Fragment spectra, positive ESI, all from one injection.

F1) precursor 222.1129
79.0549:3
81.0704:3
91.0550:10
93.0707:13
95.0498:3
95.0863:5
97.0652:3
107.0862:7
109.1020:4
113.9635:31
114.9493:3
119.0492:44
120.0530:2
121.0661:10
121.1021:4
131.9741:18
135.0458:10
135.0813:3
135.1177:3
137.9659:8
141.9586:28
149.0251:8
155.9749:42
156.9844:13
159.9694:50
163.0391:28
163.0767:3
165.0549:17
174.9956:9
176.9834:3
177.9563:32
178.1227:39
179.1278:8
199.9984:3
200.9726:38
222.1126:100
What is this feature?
Ion formula C12H16NO3+; adduct and structure open. Much of the strong signal is not assigned to this ion. Observed at 272 s.

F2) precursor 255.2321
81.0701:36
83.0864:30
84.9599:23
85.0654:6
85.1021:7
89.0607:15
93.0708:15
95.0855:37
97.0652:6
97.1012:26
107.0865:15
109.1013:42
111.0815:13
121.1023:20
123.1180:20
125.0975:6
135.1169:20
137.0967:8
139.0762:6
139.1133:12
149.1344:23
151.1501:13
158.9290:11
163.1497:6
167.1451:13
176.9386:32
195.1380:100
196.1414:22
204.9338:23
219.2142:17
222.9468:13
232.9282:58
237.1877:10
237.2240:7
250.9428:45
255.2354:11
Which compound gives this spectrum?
Ion formula C16H31O2+; adduct and structure open. Much of the strong signal is not assigned to this ion. Observed at 275 s.

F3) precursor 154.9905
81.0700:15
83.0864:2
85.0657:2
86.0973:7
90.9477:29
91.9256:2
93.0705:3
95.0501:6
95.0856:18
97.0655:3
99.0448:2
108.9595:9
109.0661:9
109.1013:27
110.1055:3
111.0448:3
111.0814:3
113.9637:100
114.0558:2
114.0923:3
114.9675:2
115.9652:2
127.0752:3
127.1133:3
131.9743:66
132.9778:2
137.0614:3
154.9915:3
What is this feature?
Probably not a sample metabolite as such: iron adduct ion, FeC4H7N2O+. Observed at 279 s.

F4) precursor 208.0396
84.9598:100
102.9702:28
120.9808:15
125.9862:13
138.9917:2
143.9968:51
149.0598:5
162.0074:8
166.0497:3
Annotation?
Probably not a sample metabolite as such: calcium adduct ion, CaC7H10N3O2+. Observed at 277 s.

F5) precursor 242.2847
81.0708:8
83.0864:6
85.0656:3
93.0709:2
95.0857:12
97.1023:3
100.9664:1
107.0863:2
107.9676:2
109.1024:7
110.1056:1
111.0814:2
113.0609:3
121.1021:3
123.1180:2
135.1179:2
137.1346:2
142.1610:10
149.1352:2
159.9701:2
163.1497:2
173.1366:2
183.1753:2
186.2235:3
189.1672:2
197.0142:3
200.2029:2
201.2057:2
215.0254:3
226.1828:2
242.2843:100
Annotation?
Ion formula C16H36N+; adduct and structure open. A better scan would help confirm this. Observed at 270 s.

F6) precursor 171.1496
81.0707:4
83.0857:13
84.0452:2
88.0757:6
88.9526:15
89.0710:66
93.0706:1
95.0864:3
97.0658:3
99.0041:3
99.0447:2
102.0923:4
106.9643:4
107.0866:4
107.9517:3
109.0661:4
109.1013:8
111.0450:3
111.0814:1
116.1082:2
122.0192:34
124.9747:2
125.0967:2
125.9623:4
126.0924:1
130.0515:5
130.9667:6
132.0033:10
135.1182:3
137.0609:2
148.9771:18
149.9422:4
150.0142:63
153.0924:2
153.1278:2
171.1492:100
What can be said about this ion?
Ion formula probably C9H19N2O+. This spectrum alone may not be enough to confirm it. Observed at 280 s.

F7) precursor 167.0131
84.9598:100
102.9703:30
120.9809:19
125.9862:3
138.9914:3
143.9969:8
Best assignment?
Likely inorganic or metal-containing ion. Observed at 271 s.

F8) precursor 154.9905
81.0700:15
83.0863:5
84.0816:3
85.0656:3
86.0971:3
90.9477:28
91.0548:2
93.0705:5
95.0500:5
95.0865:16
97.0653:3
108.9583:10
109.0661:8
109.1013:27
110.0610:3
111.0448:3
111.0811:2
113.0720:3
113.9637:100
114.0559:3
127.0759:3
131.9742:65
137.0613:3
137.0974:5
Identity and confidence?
Probably not a sample metabolite as such: iron adduct ion, FeC4H7N2O+. Observed at 273 s.

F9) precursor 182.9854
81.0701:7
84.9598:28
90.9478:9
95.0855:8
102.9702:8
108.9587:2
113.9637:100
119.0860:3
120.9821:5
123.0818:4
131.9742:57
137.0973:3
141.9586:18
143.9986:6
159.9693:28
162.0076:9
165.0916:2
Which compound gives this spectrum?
Likely inorganic or metal-containing ion. Observed at 275 s.

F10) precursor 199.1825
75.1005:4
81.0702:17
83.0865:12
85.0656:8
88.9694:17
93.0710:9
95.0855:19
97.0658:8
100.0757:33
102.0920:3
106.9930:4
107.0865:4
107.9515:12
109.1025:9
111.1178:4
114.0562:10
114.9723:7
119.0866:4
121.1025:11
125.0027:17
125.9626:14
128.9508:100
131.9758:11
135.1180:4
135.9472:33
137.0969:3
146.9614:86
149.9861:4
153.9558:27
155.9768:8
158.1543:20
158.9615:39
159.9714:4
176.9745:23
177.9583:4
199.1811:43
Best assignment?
Small ions: 109.1025 C8H13+, 97.0658 C6H9O+, 95.0855 C7H11+, 85.0656 C5H9O+, 83.0865 C6H11+, 81.0702 C6H9+. No formula scored well. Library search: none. Observed at 277 s.

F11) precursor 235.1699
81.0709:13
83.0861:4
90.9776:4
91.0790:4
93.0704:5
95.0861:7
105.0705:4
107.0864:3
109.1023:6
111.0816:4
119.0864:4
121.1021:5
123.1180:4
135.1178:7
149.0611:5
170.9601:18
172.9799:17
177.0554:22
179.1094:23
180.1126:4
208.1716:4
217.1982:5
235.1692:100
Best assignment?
Ion formula probably C15H23O2+. Observed at 278 s.

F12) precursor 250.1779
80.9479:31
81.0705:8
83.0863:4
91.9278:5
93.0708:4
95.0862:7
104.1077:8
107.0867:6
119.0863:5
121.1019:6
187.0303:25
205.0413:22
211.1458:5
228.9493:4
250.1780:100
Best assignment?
Ion formula C13H25NNaO2+; adduct and structure open. Another ion of the same compound would help confirm this. Observed at 280 s.

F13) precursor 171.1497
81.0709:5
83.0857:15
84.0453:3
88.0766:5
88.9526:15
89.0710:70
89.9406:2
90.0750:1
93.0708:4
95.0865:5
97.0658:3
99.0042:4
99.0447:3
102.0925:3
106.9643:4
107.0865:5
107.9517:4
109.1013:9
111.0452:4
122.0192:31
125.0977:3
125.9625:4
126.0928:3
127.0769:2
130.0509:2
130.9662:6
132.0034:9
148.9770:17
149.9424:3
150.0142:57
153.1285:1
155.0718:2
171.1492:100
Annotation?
Ion formula probably C9H19N2O+. This spectrum alone may not be enough to confirm it. Observed at 274 s.

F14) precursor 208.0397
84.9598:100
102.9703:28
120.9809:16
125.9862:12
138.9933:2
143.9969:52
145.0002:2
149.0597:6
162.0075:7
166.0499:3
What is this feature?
Probably not a sample metabolite as such: calcium adduct ion, CaC7H10N3O2+. Observed at 271 s.

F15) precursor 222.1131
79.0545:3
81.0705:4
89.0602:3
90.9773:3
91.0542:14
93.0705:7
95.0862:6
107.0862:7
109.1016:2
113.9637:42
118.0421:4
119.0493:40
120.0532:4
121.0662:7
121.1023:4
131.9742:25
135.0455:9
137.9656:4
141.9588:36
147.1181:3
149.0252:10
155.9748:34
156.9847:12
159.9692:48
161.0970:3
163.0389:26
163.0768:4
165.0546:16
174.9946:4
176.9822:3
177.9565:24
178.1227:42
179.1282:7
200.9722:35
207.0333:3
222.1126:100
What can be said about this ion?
Ion formula probably C12H16NO3+. Much of the strong signal is not assigned to this ion. Observed at 278 s.

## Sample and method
Instrument: Q Exactive
Preparation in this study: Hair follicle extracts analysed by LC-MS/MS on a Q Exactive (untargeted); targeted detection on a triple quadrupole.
Run type: standard
Project: hair follicles propimycin detection
Accession: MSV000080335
